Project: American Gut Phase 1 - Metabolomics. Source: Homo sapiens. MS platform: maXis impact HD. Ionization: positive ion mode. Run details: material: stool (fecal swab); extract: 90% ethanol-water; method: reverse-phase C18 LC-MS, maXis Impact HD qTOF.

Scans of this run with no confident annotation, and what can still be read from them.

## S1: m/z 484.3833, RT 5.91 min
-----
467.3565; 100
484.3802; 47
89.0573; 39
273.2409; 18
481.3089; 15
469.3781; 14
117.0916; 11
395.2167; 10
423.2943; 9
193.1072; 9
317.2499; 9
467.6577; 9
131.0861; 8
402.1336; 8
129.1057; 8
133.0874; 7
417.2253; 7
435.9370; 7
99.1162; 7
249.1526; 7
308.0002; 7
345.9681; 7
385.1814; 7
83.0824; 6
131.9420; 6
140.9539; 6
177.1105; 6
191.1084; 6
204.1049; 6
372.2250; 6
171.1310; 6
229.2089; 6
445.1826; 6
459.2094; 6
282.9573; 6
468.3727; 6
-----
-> Best ion formula, uncertain: C24H54NO8+. A better scan would help confirm this.
Annotated peaks: m/z 484.3802 precursor; m/z 467.3565 C24H51O8+; m/z 193.1072 C8H17O5+; m/z 131.0861 C10H11+; m/z 117.0916 C6H13O2+; m/z 99.1162 C7H15+
Chance of each structure for C24H50O8 [M+NH4]+: CCCCCCCCCCOCCOCCOCCOCCOCCOCCOCCO 0.27; CCCCCCCCCCC(O)COCCOCCOCCOCCOCCOCCO 0.04; not listed 0.69

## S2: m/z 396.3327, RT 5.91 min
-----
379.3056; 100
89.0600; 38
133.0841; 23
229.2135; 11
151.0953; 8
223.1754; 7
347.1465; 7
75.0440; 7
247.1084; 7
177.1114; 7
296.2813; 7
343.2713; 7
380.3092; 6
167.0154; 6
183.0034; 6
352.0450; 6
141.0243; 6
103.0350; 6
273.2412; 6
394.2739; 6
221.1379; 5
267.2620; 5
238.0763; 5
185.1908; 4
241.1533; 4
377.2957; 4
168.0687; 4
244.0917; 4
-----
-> Likely formula C20H42O6 ([M+NH4]+, ion C20H46NO6+). A better scan would help confirm this.
Annotated peaks: m/z 379.3056 C20H43O6+; m/z 185.1908 C12H25O+; m/z 177.1114 C8H17O4+; m/z 151.0953 C6H15O4+; m/z 89.0600 C4H9O2+; m/z 75.0440 C3H7O2+
Chance of each structure for C20H42O6 [M+NH4]+: 2-[2-[2-[2-(2-decoxyethoxy)ethoxy]ethoxy]ethoxy]ethanol, CCCCCCCCCCOCCOCCOCCOCCOCCO 0.40; CCCCCCC(C)CCOCCOCCOCCOCCOCCO 0.07; CCC(C)CCCCCCOCCOCCOCCOCCOCCO 0.06; CC(C)CCCC(C)CCOCCOCCOCCOCCOCCO 0.04; CC(C)CCCCCCCOCCOCCOCCOCCOCCO 0.03; not listed 0.40

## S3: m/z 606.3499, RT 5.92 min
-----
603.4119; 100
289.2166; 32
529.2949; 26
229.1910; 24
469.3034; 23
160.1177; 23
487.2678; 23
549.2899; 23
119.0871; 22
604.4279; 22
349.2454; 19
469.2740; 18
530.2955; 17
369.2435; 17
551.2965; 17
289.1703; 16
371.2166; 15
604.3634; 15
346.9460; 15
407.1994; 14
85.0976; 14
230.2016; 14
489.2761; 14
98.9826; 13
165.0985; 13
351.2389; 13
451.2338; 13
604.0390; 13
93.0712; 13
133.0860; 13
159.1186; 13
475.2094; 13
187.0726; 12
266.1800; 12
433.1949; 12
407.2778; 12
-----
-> Best ion formula, uncertain: C29H52NO12+. A better scan would help confirm this.

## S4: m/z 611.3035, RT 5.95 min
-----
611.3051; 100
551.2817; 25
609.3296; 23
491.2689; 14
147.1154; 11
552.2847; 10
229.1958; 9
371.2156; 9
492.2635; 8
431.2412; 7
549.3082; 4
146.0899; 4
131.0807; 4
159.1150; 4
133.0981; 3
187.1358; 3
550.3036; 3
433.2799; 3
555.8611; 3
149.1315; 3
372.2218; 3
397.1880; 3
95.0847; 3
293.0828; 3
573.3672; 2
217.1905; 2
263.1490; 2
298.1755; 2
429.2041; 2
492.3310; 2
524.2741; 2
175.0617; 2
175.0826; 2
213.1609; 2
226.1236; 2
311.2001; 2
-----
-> Best ion formula, uncertain: C29H48NaO12+. A better scan would help confirm this.

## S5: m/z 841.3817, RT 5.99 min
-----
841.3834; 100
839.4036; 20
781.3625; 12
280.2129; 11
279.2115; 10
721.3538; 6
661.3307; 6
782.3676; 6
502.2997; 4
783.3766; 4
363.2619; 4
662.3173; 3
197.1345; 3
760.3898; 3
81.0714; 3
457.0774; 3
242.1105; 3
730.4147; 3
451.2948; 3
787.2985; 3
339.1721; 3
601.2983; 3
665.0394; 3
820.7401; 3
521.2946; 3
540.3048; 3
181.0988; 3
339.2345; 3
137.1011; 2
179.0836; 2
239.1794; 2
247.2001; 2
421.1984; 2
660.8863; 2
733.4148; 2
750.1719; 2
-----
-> Best ion formula, uncertain: C39H62NaO18+. This ion alone may not settle the call.
Annotated peaks: m/z 841.3834 precursor; m/z 760.3898 C37H60O16+•; m/z 730.4147 C37H62O14+•; m/z 662.3173 C31H50O15+•; m/z 601.2983 C31H46NaO10+; m/z 540.3048 C30H45NaO7+•; m/z 279.2115 C21H27+; m/z 239.1794 C18H23+

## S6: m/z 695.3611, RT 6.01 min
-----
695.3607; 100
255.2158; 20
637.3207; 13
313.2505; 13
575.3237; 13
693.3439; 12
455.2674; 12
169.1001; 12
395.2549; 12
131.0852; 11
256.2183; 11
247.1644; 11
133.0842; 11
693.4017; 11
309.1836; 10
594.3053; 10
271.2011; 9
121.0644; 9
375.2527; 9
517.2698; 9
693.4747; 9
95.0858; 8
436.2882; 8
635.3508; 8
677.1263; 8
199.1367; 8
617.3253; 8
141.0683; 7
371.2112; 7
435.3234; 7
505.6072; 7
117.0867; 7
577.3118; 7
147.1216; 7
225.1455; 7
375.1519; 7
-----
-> Composition C36H55O13+; not identified further. A better scan would help confirm this.

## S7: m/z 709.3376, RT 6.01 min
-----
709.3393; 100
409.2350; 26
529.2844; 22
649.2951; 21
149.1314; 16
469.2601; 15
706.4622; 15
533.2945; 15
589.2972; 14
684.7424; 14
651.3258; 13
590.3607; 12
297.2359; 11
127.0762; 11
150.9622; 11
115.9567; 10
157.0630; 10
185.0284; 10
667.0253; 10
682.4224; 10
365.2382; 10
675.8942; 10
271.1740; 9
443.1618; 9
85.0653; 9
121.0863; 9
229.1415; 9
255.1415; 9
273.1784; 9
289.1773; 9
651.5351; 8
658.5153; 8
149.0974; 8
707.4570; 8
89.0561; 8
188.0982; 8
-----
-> Best ion formula, uncertain: C34H54NaO14+. A better scan would help confirm this.

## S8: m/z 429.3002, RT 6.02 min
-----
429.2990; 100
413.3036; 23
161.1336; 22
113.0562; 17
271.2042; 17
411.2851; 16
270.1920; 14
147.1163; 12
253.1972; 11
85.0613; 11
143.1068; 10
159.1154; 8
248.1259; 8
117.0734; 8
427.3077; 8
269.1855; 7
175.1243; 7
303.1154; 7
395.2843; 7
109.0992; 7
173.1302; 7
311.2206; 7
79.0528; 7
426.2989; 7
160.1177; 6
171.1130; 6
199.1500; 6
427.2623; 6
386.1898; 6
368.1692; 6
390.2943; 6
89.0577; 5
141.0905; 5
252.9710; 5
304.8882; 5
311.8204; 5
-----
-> Composition C27H41O4+; not identified further.

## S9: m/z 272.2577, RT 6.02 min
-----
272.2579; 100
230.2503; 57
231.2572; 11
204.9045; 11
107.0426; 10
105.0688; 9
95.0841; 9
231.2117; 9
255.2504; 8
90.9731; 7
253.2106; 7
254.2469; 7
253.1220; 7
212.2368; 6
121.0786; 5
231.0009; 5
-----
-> Best ion formula, uncertain: C16H34NO2+.

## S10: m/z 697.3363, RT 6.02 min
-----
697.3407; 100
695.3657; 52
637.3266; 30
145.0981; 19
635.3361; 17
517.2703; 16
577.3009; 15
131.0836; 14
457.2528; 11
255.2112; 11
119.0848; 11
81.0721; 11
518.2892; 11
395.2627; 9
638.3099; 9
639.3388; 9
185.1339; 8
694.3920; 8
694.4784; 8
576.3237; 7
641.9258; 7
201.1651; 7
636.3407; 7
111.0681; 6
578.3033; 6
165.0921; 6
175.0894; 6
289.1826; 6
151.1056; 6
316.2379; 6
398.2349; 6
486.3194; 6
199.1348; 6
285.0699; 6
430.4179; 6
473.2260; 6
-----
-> Best ion formula, uncertain: C33H54NaO14+. A better scan would help confirm this.

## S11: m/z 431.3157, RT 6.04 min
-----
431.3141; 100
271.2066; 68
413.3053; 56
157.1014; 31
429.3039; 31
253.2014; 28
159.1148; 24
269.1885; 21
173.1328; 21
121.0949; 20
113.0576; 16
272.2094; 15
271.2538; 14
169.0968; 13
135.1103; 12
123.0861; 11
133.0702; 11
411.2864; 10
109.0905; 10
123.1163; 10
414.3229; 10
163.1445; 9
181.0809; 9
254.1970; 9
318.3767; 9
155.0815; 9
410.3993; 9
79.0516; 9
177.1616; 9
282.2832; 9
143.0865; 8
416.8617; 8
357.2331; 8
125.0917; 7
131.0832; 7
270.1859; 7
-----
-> Best ion formula, uncertain: C27H43O4+.

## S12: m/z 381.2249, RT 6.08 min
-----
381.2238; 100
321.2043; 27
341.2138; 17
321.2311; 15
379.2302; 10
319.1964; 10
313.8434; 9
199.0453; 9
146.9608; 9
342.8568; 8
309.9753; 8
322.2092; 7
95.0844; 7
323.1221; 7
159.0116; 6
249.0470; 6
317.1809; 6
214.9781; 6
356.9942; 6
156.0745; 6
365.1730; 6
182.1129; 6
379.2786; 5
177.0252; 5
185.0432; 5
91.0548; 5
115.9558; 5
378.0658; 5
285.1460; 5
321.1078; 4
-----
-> Best ion formula, uncertain: C19H34NaO6+. A better scan would help confirm this.

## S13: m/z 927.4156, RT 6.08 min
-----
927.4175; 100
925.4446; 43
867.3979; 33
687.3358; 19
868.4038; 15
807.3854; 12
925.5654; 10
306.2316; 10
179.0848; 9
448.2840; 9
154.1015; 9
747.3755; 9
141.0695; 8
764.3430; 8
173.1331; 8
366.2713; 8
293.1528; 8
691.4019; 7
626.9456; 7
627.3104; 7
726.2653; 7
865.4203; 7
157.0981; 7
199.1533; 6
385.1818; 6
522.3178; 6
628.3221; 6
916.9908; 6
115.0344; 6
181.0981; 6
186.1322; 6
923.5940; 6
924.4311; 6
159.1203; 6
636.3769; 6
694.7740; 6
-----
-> Best ion formula, uncertain: C43H68NaO20+. A better scan would help confirm this.
Annotated peaks: m/z 927.4175 precursor; m/z 867.3979 C41H64NaO18+; m/z 865.4203 C42H66NaO17+; m/z 726.2653 C32H47NaO17+•; m/z 628.3221 C33H49NaO10+•; m/z 627.3104 C33H48NaO10+; m/z 385.1818 C17H30NaO8+; m/z 293.1528 C20H21O2+; m/z 179.0848 C14H11+; m/z 173.1331 C13H17+; m/z 141.0695 C11H9+

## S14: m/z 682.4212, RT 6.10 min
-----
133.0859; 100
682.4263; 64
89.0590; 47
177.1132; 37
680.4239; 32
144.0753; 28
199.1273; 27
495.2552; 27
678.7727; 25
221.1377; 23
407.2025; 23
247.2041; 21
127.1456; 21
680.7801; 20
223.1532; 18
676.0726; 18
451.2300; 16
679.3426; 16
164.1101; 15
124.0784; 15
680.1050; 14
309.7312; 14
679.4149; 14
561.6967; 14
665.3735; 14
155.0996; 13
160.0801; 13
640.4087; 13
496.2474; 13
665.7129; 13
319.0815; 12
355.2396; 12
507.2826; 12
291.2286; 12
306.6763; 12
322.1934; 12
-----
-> Losses from the precursor: C2H2O to 640.4087. By mass alone: 133.0859 C6H13O3+, 89.0590 C4H9O2+. Possible markers: 133.0859 (polyethylene glycol unit), 89.0590 (polyethylene glycol unit).

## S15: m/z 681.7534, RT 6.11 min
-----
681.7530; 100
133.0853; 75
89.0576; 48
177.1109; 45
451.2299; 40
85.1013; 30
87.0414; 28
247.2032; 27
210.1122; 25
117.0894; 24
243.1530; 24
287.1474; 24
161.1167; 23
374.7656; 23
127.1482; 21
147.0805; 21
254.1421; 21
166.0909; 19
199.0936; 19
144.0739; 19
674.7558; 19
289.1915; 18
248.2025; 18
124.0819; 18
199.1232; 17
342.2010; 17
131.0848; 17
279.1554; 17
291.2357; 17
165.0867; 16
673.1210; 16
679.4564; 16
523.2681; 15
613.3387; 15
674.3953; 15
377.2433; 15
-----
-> By mass alone: 131.0848 C10H11+, 127.1482 C9H19+, 85.1013 C6H13+.
